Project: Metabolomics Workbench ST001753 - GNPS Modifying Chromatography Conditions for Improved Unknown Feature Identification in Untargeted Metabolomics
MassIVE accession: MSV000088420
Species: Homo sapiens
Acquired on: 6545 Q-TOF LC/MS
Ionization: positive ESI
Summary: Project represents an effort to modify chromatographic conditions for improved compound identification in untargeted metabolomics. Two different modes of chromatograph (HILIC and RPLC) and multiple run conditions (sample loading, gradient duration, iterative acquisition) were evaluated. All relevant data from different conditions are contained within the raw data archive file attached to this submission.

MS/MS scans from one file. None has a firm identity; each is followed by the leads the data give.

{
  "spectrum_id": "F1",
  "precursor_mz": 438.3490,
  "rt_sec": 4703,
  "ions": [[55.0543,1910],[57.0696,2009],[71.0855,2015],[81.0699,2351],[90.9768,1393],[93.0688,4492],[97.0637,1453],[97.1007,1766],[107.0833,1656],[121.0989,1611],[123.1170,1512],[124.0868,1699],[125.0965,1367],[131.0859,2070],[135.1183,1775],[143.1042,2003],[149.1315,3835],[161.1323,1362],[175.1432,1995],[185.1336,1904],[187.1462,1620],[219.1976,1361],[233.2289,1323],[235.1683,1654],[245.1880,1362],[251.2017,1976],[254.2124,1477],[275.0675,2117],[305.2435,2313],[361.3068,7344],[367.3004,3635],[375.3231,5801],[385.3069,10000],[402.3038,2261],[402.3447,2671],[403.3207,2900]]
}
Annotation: Low-mass fragments fit 161.1323 C12H17+, 131.0859 C10H11+, 125.0965 C8H13O+, 123.1170 C9H15+, 97.1007 C7H13+, 81.0699 C6H9+, 71.0855 C5H11+, 57.0696 C4H9+, 55.0543 C4H7+. Ranked ion formulas (unconfirmed): C28H44N3O+ 0.13.

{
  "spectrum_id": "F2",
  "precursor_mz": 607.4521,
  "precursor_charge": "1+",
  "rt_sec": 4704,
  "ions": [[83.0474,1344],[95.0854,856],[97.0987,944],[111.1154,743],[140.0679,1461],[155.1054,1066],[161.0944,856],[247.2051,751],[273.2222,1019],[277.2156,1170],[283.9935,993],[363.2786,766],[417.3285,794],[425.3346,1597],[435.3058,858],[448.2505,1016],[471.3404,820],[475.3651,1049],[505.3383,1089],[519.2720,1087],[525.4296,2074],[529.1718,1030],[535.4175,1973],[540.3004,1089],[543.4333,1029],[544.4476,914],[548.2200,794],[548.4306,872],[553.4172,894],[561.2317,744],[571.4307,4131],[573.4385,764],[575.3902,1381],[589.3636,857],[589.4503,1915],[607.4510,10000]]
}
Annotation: Precursor loses 2 H2O to 571.4307, 3 H2O to 553.4172, CH2O2 + H2O to 543.4333. Low-mass fragments fit 95.0854 C7H11+.

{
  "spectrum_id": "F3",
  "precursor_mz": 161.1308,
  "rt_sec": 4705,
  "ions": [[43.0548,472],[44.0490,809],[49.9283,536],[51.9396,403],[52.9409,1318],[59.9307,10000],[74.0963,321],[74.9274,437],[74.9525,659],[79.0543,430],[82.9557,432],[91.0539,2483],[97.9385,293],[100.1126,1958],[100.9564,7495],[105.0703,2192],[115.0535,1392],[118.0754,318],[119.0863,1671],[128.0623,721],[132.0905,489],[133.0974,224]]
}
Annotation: Low-mass fragments fit 100.1126 C6H14N+, 91.0539 C7H7+.

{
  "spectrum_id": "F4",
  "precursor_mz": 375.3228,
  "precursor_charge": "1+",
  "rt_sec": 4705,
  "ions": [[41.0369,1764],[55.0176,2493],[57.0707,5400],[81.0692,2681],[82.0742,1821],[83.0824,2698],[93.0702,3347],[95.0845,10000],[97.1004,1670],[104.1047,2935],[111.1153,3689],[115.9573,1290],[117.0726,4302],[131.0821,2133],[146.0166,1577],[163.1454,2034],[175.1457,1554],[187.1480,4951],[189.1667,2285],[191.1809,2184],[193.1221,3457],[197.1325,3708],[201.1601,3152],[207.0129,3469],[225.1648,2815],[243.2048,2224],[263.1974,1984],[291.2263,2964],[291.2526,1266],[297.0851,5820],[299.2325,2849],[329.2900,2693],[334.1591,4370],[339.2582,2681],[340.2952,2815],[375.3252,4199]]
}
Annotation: Low-mass fragments fit 97.1004 C7H13+, 93.0702 C7H9+, 57.0707 C4H9+, 55.0176 C3H3O+.

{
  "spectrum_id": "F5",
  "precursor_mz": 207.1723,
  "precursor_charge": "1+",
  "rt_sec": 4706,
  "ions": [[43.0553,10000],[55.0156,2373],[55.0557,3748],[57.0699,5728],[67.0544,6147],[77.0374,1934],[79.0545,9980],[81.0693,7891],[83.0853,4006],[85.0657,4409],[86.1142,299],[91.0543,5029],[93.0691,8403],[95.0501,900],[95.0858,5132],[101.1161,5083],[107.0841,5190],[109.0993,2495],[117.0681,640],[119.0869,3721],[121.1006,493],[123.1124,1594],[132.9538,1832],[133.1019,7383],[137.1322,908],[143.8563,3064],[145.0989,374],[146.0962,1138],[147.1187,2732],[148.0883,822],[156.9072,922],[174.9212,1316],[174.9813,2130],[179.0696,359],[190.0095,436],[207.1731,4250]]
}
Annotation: Low-mass fragments fit 137.1322 C10H17+, 133.1019 C10H13+, 85.0657 C5H9O+, 83.0853 C6H11+, 81.0693 C6H9+, 57.0699 C4H9+, 43.0553 C3H7+.

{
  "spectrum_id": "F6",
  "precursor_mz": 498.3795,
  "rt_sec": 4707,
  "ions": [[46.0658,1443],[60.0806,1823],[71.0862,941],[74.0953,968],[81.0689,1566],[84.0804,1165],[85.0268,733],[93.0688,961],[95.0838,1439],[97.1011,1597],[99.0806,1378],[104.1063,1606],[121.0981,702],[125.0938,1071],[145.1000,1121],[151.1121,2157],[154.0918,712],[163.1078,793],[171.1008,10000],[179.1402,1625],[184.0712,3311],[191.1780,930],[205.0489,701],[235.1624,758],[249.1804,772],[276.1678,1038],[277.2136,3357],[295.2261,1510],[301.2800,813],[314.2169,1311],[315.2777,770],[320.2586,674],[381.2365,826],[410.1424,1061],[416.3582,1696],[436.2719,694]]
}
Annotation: Low-mass fragments fit 151.1121 C10H15O+, 104.1063 C5H14NO+, 97.1011 C7H13+, 84.0804 C5H10N+, 74.0953 C4H12N+, 71.0862 C5H11+, 60.0806 C3H10N+, 46.0658 C2H8N+.

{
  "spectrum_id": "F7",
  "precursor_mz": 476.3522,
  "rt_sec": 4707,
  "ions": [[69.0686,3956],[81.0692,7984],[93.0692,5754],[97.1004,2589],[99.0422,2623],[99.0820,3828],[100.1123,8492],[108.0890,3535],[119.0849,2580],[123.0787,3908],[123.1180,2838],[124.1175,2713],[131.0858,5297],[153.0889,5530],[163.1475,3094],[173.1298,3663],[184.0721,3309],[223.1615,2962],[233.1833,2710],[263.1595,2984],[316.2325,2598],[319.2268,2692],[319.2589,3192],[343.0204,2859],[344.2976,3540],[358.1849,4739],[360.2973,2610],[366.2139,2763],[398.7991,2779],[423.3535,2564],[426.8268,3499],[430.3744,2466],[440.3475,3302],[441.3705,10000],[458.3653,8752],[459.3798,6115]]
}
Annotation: Low-mass fragments fit 163.1475 C12H19+, 131.0858 C10H11+, 119.0849 C9H11+, 100.1123 C6H14N+, 97.1004 C7H13+, 93.0692 C7H9+.

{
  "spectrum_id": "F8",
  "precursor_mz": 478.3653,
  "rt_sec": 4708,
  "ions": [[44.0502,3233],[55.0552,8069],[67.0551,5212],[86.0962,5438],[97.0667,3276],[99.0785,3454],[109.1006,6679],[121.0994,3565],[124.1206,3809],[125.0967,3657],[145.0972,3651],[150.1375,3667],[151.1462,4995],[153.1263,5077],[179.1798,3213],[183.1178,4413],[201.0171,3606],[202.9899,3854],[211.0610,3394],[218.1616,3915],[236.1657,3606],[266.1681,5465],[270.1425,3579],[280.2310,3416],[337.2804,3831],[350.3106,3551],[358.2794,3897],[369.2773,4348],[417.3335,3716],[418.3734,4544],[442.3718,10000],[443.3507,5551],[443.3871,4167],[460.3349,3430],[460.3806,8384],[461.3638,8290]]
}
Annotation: Low-mass fragments fit 125.0967 C8H13O+, 109.1006 C8H13+, 86.0962 C5H12N+, 67.0551 C5H7+, 55.0552 C4H7+, 44.0502 C2H6N+.

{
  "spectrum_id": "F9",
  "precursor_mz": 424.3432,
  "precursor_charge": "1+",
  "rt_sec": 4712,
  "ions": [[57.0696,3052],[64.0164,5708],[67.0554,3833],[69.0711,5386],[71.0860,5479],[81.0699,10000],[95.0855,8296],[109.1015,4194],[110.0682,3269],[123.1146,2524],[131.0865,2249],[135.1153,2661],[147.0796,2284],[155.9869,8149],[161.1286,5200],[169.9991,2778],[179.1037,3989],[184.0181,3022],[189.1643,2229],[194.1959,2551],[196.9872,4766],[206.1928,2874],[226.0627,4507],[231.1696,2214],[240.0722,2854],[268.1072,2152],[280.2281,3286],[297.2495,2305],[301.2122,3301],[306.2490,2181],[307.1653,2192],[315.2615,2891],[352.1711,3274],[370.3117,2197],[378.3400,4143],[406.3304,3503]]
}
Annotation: Composition C25H46NO4+; not identified further.

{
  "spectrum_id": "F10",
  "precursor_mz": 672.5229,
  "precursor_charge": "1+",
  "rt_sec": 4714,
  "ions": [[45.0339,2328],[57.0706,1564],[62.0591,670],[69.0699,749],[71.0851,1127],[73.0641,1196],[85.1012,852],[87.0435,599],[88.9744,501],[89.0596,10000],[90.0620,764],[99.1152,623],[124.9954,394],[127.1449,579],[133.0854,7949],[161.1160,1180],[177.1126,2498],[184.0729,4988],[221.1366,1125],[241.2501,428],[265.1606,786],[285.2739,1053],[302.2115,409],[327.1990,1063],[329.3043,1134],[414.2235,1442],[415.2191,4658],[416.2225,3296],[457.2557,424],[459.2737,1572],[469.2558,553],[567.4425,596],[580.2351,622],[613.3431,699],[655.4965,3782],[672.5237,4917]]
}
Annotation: Precursor loses NH3 to 655.4965. Low-mass fragments fit 89.0596 C4H9O2+, 87.0435 C4H7O2+, 85.1012 C6H13+, 71.0851 C5H11+, 69.0699 C5H9+, 62.0591 C2H8NO+, 57.0706 C4H9+, 45.0339 C2H5O+.

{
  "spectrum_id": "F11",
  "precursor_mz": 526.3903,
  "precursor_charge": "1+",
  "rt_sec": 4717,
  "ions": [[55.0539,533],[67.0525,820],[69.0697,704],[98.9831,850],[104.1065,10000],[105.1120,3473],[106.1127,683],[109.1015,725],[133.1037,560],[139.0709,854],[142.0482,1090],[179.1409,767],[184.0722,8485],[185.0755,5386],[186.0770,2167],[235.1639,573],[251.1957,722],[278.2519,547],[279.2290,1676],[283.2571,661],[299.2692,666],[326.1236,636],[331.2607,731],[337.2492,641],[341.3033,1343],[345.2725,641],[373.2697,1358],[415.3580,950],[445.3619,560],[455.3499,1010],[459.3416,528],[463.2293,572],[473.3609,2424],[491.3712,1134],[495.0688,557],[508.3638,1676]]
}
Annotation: Low-mass fragments fit 109.1015 C8H13+, 104.1065 C5H14NO+, 69.0697 C5H9+, 55.0539 C4H7+.

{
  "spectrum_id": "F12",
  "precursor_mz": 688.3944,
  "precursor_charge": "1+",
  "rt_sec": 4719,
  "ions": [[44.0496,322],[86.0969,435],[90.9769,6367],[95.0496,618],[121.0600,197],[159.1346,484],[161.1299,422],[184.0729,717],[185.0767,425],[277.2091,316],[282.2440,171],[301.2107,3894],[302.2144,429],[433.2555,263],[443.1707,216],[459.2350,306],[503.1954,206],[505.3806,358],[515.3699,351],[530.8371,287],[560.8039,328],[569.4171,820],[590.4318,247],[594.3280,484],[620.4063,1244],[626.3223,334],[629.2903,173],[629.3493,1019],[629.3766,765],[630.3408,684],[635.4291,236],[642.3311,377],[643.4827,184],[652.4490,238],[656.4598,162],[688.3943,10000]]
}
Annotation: Low-mass fragments fit 95.0496 C6H7O+, 86.0969 C5H12N+, 44.0496 C2H6N+.

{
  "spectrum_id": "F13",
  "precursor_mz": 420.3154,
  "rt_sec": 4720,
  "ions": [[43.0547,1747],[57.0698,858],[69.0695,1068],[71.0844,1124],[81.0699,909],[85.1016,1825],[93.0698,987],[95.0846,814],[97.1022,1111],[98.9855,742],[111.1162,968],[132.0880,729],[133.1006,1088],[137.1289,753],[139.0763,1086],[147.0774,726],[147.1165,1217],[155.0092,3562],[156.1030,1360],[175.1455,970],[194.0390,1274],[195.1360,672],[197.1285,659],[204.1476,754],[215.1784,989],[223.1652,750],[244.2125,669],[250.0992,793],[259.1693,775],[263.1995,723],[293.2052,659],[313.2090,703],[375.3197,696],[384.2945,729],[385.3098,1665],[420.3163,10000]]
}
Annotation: Precursor loses 2 H2O to 384.2945. Low-mass fragments fit 147.1165 C11H15+, 139.0763 C8H11O2+, 133.1006 C10H13+, 111.1162 C8H15+, 97.1022 C7H13+, 93.0698 C7H9+, 85.1016 C6H13+, 81.0699 C6H9+, 71.0844 C5H11+, 69.0695 C5H9+, 57.0698 C4H9+, 43.0547 C3H7+.

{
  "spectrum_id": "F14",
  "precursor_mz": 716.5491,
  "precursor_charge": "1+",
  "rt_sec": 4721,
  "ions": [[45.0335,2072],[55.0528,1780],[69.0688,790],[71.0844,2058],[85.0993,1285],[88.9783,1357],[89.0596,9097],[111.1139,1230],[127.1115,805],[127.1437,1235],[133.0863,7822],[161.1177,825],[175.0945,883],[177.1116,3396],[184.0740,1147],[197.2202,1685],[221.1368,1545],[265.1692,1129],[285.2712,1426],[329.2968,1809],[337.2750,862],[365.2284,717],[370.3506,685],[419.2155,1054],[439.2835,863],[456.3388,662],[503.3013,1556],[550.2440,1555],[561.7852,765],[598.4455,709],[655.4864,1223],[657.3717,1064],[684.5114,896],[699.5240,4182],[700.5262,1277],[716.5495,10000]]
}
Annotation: Tentative composition C36H78NO12+. Confidence 0.57.
Structure candidates for C36H74O12 [M+NH4]+, most likely first: 30% CCCCCCCCCCCCCCOCCOCCOCCOCCOCCOCCOCCOCCOCCOCCOCCO | 70% none of these
Fragment ions: 716.5495 = C36H78NO12+ (precursor) | 699.5240 = C36H75O12+ (NH3 lost) | 337.2750 = C21H37O3+ | 221.1368 = C10H21O5+ | 184.0740 = C9H12O4+• | 177.1116 = C8H17O4+ | 161.1177 = C8H17O3+ | 133.0863 = C6H13O3+ | 127.1115 = C8H15O+ | 89.0596 = C4H9O2+ | 71.0844 = C5H11+ | 69.0688 = C5H9+ | 45.0335 = C2H5O+

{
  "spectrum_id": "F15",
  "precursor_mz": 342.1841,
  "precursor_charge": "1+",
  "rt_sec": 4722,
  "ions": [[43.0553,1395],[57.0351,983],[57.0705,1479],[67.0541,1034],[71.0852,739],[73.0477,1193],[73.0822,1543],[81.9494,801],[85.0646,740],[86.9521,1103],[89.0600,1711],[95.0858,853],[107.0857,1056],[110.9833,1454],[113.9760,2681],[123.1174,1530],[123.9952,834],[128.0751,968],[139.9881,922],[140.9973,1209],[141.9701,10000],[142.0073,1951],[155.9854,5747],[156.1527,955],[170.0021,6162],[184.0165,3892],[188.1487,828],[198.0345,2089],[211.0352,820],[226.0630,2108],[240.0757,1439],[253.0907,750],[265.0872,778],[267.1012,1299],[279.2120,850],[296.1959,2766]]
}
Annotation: Likely iron adduct ion: FeC18H33NNa+. A better scan would help confirm this. Confidence 0.72.

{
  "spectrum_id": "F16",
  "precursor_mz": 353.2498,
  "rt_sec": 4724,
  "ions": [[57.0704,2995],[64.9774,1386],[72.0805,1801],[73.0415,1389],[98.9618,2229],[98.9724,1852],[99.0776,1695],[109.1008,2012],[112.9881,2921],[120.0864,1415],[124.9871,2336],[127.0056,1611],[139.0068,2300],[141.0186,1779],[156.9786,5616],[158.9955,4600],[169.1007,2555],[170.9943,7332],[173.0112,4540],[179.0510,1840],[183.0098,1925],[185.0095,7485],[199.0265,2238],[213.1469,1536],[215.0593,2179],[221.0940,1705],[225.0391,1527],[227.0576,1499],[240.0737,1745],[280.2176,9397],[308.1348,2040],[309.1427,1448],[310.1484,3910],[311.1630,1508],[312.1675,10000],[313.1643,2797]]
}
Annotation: Low-mass fragments fit 109.1008 C8H13+, 72.0805 C4H10N+, 57.0704 C4H9+.
